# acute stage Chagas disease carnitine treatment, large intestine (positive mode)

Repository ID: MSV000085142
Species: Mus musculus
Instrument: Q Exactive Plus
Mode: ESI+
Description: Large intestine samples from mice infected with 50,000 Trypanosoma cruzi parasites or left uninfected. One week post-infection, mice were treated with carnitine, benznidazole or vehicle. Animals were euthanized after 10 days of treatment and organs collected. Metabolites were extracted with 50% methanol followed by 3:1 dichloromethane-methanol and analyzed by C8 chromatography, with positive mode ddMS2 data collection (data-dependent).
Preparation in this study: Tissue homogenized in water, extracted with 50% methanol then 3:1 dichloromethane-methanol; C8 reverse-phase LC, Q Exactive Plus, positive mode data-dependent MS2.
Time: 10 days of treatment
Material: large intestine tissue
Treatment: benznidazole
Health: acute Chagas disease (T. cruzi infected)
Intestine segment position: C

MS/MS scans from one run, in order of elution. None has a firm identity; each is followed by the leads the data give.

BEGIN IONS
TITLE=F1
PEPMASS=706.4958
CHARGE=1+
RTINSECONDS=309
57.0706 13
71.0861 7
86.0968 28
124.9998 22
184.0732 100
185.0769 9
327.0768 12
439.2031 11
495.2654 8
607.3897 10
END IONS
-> Small ions: 86.0968 C5H12N+, 71.0861 C5H11+, 57.0706 C4H9+.

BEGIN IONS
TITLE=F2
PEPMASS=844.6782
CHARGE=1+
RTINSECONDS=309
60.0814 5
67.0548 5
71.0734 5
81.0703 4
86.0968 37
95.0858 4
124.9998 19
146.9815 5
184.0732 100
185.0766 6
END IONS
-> Small ions: 86.0968 C5H12N+, 60.0814 C3H10N+.

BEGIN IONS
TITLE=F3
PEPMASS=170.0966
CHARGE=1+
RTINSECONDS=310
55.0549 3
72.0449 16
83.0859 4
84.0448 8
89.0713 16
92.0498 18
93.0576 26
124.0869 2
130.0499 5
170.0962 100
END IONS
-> Composition C12H12N+; not identified further.

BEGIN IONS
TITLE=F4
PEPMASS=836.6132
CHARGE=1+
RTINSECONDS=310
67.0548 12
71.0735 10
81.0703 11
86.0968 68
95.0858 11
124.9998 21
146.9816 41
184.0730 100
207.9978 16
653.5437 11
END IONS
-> Tentatively the lipid PC 40:6 (C48H84NO8P, [M+H]+). The selected precursor is its M+2 isotope peak. Estimated probability 0.53.

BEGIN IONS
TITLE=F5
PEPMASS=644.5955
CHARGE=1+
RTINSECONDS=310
57.0706 3 C4H9+
67.0548 4 C5H7+
69.0705 2 C5H9+
81.0702 3 C6H9+
82.0657 5 C5H8N+
95.0858 3 C7H11+
262.2523 13
264.2679 29
628.5997 3
644.5942 100 C40H79NNaO3+ precursor
END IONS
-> Tentatively the lipid Cer 40:1;O2 (C40H79NO3, [M+Na]+). Estimated probability 0.56.

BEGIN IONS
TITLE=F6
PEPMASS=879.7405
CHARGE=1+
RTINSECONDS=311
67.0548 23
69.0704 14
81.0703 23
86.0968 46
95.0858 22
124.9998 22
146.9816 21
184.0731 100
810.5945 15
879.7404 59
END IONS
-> Small ions: 95.0858 C7H11+, 86.0968 C5H12N+, 81.0703 C6H9+, 69.0704 C5H9+, 67.0548 C5H7+.

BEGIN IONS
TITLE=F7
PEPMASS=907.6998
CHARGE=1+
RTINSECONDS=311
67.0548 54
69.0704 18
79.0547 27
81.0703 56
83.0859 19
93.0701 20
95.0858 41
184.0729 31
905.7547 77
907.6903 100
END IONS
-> Small ions: 95.0858 C7H11+, 93.0701 C7H9+, 83.0859 C6H11+, 81.0703 C6H9+, 79.0547 C6H7+, 69.0704 C5H9+, 67.0548 C5H7+.

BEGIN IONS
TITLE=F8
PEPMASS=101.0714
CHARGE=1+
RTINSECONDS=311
55.0549 3
56.0502 16 C3H6N+ (loss of CH3NO)
57.0454 3
58.0658 6 C3H8N+ (loss of HNCO)
59.0610 100 C2H7N2+ (loss of C2H2O)
60.0450 11 C2H6NO+ (loss of C2H3N)
74.0605 6 C3H8NO+ (loss of HCN)
82.0656 5
99.0556 5
101.0712 5 C4H9N2O+ precursor
END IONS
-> Likely formula C4H8N2O ([M+H]+, ion C4H9N2O+). Estimated probability 0.81.

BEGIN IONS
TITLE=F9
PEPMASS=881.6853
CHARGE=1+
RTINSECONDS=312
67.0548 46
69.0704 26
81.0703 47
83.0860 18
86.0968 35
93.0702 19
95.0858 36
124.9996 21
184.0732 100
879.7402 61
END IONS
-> Small ions: 95.0858 C7H11+, 93.0702 C7H9+, 86.0968 C5H12N+, 83.0860 C6H11+, 81.0703 C6H9+, 69.0704 C5H9+, 67.0548 C5H7+.

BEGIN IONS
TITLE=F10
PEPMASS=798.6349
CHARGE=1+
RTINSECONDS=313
57.0706 5 C4H9+
60.0814 6 C3H10N+
71.0735 4
71.0861 3
86.0968 35 C5H12N+
98.9844 3
124.9998 20 C2H6O4P+
146.9815 5
184.0732 100 C5H15NO4P+
185.0766 7
END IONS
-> Probably PC O-38:3, C46H88NO7P, as [M+H]+. This scan alone may not settle the call. Estimated probability 0.81.

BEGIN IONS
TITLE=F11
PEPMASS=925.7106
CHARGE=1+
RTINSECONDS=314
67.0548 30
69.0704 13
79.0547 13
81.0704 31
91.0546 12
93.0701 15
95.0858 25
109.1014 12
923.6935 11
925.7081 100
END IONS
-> Small ions: 109.1014 C8H13+, 95.0858 C7H11+, 93.0701 C7H9+, 91.0546 C7H7+, 81.0704 C6H9+, 79.0547 C6H7+, 69.0704 C5H9+, 67.0548 C5H7+.

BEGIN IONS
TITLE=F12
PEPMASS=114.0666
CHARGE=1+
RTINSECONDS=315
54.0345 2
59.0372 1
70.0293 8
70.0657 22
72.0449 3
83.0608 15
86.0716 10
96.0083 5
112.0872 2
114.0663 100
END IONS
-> Composition C4H8N3O+; not identified further.

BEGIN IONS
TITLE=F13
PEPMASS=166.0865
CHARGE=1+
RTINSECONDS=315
83.0244 5
83.0608 13
103.0545 7 C8H7+ (loss of CH5NO2)
120.0808 100 C8H10N+ phenylalanine immonium
121.0841 8
122.0714 4
124.0506 4
124.0870 27
125.0822 21
148.0867 8
END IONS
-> [M+H]+ of C9H11NO2, probably Phenylalanine, NC(Cc1ccccc1)C(=O)O. Class: Carboxylic acids and derivatives. Estimated probability 0.88.
Possible structures for C9H11NO2 [M+H]+ (probability): Phenylalanine, NC(Cc1ccccc1)C(=O)O, p=88%; other, p=12%

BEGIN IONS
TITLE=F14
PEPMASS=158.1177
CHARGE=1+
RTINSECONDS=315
56.0502 42 C3H6N+ (loss of C5H10O2)
69.0704 25 C5H9+ (loss of C3H7NO2)
70.0657 25 C4H8N+ (loss of C4H8O2)
72.0813 18 C4H10N+ (loss of C4H6O2)
86.0968 78 C5H12N+ (loss of C3H4O2)
87.0557 18
90.9770 38
102.0552 24 C4H8NO2+ (loss of C4H8)
112.1122 100 C7H14N+ (loss of CH2O2)
158.1172 35 C8H16NO2+ precursor
END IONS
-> Likely formula C8H15NO2 ([M+H]+, ion C8H16NO2+). Estimated probability 0.85.
Possible structures for C8H15NO2 [M+H]+ (probability): 2-(ethenylamino)-4-methylpentanoic acid, C=CNC(CC(C)C)C(=O)O, p=13%; 2-methyl-4-(2-methylpropyl)-1,3-oxazolidin-5-one, CC(C)CC1NC(C)OC1=O, p=4%; other, p=83%

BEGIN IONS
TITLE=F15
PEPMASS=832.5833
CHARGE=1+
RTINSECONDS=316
67.0548 13 C5H7+
71.0735 13
86.0968 79 C5H12N+
91.0546 10 C7H7+
124.9998 22
146.9816 42 C2H5NaO4P+
184.0732 100
649.5154 21
773.5070 14 C43H75NaO8P+ (loss of C3H9N)
832.5825 13 C46H84NNaO8P+ precursor
END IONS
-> Tentative composition C46H84NNaO8P+. Class: Glycerophospholipids. Estimated probability 0.57.

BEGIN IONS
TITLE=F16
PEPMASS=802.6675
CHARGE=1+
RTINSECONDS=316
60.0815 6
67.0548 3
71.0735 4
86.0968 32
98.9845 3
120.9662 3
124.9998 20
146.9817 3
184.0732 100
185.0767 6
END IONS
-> Small ions: 86.0968 C5H12N+, 60.0815 C3H10N+.

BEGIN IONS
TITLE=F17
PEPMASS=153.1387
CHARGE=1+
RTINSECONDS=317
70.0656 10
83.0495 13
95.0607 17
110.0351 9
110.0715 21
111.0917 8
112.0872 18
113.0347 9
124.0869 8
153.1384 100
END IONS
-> Tentative composition C9H17N2+. This scan alone may not settle the call.

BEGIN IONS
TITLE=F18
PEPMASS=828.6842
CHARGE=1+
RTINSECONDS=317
60.0814 5 C3H10N+
67.0548 4
71.0734 4
81.0703 6 C6H9+
86.0968 33 C5H12N+
95.0859 4 C7H11+
124.9998 20 C2H6O4P+
184.0731 100 C5H15NO4P+
185.0768 4
197.0804 4 C10H13O4+
END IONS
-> Likely formula C48H94NO7P ([M+H]+, ion C48H95NO7P+). Estimated probability 0.77.

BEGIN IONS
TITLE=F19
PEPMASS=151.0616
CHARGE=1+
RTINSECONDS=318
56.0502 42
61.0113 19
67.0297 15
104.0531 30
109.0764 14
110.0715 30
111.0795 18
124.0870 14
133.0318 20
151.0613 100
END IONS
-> Tentative composition C6H7N4O+.

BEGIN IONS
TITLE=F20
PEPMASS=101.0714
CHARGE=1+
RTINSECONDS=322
55.0549 3
56.0502 13 C3H6N+ (loss of CH3NO)
58.0658 6 C3H8N+ (loss of HNCO)
59.0610 100 C2H7N2+ (loss of C2H2O)
60.0450 10 C2H6NO+ (loss of C2H3N)
74.0605 6 C3H8NO+ (loss of HCN)
82.0656 4
85.0289 3
99.0556 4
101.0712 6 C4H9N2O+ precursor
END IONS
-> Likely formula C4H8N2O ([M+H]+, ion C4H9N2O+). Estimated probability 0.81.

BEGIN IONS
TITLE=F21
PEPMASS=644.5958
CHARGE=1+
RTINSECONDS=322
57.0705 9 C4H9+
67.0547 7 C5H7+
71.0861 4 C5H11+
81.0704 9 C6H9+
82.0654 15 C5H8N+
262.2521 21
264.2679 48
265.2716 4
278.2833 4
644.5941 100 C40H79NNaO3+ precursor
END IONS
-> Tentatively the lipid Cer 40:1;O2 (C40H79NO3, [M+Na]+). Estimated probability 0.55.

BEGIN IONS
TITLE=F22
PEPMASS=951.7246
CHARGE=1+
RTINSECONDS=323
67.0548 25 C5H7+
69.0704 13 C5H9+
79.0547 11 C6H7+
81.0703 25 C6H9+
83.0859 8 C6H11+
93.0702 11 C7H9+
95.0858 19 C7H11+
109.1013 9 C8H13+
949.7076 8
951.7225 100 C57H100NaO9+ precursor
END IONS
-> Tentative composition C57H100NaO9+.

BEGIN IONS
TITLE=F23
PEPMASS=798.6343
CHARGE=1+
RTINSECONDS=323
57.0705 5 C4H9+
60.0814 6 C3H10N+
67.0548 4
71.0735 4
71.0861 4
86.0968 32 C5H12N+
124.9998 20 C2H6O4P+
146.9816 4
184.0732 100 C5H15NO4P+
185.0768 7
END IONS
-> Probably PC O-38:3, C46H88NO7P, as [M+H]+. This scan alone may not settle the call. Estimated probability 0.79.

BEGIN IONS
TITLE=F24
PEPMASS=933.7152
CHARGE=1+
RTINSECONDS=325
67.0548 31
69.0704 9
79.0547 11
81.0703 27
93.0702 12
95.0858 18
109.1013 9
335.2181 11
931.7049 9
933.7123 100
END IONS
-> Small ions: 109.1013 C8H13+, 95.0858 C7H11+, 93.0702 C7H9+, 81.0703 C6H9+, 79.0547 C6H7+, 69.0704 C5H9+, 67.0548 C5H7+.

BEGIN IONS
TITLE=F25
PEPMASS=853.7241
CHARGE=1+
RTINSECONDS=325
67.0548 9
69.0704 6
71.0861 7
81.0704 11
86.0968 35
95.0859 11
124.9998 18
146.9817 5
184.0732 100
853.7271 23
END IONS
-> Small ions: 95.0859 C7H11+, 86.0968 C5H12N+, 81.0704 C6H9+, 71.0861 C5H11+, 69.0704 C5H9+, 67.0548 C5H7+.

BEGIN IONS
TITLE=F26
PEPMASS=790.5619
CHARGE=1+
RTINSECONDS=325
60.0814 6 C3H10N+
71.0735 4
86.0968 32 C5H12N+
87.1001 2
98.9845 4
104.1072 2
124.9998 22 C2H6O4P+
184.0732 100 C5H15NO4P+
185.0768 7
605.5501 3
END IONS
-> Tentatively the lipid PC 34:2;O2 (C42H80NO10P, [M+H]+). Estimated probability 0.63.

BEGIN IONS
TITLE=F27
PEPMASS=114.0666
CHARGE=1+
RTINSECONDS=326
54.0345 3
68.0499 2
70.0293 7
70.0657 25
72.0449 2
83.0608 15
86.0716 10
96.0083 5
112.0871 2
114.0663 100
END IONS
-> Composition C4H8N3O+; not identified further.

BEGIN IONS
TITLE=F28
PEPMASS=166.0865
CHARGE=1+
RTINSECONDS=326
83.0607 17
103.0544 6 C8H7+ (loss of CH5NO2)
107.0604 4
120.0808 100 C8H10N+ phenylalanine immonium
121.0841 8
122.0715 4
124.0505 4
124.0869 29
125.0821 18
148.0865 9
END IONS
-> [M+H]+ of C9H11NO2, probably Phenylalanine, NC(Cc1ccccc1)C(=O)O. Class: Carboxylic acids and derivatives. Estimated probability 0.88.
Possible structures for C9H11NO2 [M+H]+ (probability): Phenylalanine, NC(Cc1ccccc1)C(=O)O, p=88%; other, p=12%

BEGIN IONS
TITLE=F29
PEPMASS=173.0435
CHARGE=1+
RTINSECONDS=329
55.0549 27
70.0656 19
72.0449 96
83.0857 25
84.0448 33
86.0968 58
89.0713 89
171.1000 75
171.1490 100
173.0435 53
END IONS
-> Tentative composition C6H6N4NaO+. Another ion of the same compound would help confirm this. Some main peaks are unassigned, so the spectrum may be mixed.

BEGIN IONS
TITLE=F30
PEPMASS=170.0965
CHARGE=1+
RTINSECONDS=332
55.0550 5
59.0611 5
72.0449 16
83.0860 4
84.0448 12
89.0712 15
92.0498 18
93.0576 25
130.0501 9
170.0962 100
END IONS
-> Composition C12H12N+; not identified further.

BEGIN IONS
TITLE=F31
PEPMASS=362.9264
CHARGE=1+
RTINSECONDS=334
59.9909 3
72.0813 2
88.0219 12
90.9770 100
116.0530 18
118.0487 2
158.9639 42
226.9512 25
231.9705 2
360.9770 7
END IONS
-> Likely inorganic or metal-containing ion. Estimated probability 0.80.

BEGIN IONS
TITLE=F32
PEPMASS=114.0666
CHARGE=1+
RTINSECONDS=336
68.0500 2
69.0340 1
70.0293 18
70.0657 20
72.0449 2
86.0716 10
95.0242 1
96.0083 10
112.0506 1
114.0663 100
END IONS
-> Likely formula C4H7N3O ([M+H]+, ion C4H8N3O+).

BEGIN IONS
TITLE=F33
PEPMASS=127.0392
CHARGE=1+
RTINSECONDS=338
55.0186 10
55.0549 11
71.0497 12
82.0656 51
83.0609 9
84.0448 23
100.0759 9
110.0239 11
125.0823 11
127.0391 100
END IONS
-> Small ions: 71.0497 C4H7O+, 55.0549 C4H7+, 55.0186 C3H3O+.

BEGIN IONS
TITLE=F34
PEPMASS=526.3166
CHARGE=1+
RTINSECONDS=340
57.0705 23 C4H9+
86.0968 44 C5H12N+
88.0396 48 C3H6NO2+
104.1072 92 C5H14NO+
124.9998 29 C2H6O4P+
184.0731 93 C5H15NO4P+
184.8887 100
252.8756 30
320.8632 32
341.3040 59 C21H41O3+ (loss of C3H8NO6P)
END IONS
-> Composition C24H49NO9P+; not identified further. Class: Glycerophospholipids. Estimated probability 0.97.
